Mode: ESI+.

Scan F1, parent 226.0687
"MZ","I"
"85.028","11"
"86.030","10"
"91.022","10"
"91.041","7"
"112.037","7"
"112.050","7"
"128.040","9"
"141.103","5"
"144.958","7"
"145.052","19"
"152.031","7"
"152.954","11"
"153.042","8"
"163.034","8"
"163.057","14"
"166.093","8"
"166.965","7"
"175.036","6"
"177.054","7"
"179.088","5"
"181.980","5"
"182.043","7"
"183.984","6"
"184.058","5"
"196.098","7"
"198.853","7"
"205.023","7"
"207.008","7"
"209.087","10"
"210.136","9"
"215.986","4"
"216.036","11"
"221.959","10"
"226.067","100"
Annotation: Ion formula C8H13NNaO5+; adduct and structure open. Another ion of the same compound would help confirm this. RT 0.5 min.

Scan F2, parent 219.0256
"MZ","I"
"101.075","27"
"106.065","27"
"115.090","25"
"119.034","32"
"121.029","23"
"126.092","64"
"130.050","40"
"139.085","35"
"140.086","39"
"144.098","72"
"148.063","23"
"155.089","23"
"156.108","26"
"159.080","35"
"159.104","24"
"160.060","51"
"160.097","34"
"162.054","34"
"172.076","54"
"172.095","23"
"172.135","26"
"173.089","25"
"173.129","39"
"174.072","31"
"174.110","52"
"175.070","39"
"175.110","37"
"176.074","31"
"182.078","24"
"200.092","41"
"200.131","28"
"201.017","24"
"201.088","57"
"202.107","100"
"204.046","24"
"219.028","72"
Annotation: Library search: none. Formula: undetermined. RT 0.3 min.

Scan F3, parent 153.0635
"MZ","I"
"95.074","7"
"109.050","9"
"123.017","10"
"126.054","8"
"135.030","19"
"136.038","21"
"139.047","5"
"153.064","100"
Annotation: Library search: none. Formula: undetermined. Precursor loses NH3 to 136.038, HCN to 126.054. RT 0.9 min.

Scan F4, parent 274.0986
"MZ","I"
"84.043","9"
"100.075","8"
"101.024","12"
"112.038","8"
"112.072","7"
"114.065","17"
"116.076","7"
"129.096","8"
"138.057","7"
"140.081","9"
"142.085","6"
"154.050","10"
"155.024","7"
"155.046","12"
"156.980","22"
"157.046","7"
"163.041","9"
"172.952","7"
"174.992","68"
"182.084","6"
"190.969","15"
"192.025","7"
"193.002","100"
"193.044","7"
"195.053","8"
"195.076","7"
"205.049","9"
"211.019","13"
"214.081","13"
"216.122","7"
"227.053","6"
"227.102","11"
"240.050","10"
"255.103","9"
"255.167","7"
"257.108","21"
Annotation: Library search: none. Formula: undetermined. RT 0.4 min.

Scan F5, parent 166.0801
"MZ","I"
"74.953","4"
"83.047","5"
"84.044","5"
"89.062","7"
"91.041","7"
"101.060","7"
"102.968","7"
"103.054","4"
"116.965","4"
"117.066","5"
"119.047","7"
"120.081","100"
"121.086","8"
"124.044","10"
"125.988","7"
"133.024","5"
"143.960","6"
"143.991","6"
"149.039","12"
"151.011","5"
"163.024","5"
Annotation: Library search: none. Formula: undetermined. RT 0.5 min.

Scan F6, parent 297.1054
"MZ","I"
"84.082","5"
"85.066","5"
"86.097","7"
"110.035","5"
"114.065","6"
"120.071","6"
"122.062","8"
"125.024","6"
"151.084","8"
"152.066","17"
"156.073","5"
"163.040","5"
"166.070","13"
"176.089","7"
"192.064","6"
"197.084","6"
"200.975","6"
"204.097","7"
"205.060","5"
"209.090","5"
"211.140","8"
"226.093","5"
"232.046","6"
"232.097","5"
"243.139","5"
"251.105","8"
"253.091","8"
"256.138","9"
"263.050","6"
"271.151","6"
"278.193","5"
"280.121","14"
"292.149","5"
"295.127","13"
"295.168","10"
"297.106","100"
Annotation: Ion formula probably C11H18N2NaO6+. Another ion of the same compound would help confirm this. RT 1.2 min.

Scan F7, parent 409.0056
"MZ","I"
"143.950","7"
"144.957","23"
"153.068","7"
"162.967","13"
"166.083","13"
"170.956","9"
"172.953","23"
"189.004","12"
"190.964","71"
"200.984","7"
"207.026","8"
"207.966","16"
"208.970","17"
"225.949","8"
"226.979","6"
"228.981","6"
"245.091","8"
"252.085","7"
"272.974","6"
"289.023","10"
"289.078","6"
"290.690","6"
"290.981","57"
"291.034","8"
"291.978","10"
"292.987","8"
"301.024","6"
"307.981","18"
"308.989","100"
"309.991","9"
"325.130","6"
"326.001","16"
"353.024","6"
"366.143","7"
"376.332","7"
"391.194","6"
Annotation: Likely inorganic or metal-containing ion. A better scan would help confirm this. RT 0.6 min.

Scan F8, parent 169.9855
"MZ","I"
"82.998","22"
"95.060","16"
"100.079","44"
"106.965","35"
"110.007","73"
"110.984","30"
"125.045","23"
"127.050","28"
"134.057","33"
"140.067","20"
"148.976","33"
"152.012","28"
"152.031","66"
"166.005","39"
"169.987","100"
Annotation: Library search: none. Formula: undetermined. RT 0.3 min.

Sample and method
Species: Mus musculus
Acquired on: maXis
Sample metadata: treatment: poly I:C, Streptococcus; material: feces
Study: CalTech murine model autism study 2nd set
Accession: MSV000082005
